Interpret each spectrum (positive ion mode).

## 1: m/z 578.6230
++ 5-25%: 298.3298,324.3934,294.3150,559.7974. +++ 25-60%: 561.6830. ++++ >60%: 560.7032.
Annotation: Likely inorganic or metal-containing ion. This scan alone may not settle the call. (p = 0.78). Observed at 69.2 min.

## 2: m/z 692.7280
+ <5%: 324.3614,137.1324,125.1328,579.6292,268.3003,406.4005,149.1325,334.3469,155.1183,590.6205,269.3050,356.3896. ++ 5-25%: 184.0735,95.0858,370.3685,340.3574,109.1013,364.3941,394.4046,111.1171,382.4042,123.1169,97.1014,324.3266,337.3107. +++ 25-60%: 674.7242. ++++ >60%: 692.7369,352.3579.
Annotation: Low-mass fragments fit 125.1328 C9H17+, 123.1169 C9H15+, 111.1171 C8H15+, 109.1013 C8H13+, 97.1014 C7H13+, 95.0858 C7H11+. Observed at 69.1 min.

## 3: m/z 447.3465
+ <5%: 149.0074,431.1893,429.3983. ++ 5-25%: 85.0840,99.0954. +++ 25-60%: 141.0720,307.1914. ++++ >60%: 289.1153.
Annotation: Tentative composition C28H47O4+. Some main peaks are unassigned, so the spectrum may be mixed. Observed at 69.3 min.

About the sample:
Organism: Homo sapiens
MS platform: LTQ Orbitrap Velos
Study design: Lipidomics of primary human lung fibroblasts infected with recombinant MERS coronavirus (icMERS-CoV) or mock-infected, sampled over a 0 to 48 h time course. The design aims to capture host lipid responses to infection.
Material: primary lung fibroblasts
Time: 24 h
Method: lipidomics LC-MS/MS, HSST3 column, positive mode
Treatment: mock infection (control)
Dataset: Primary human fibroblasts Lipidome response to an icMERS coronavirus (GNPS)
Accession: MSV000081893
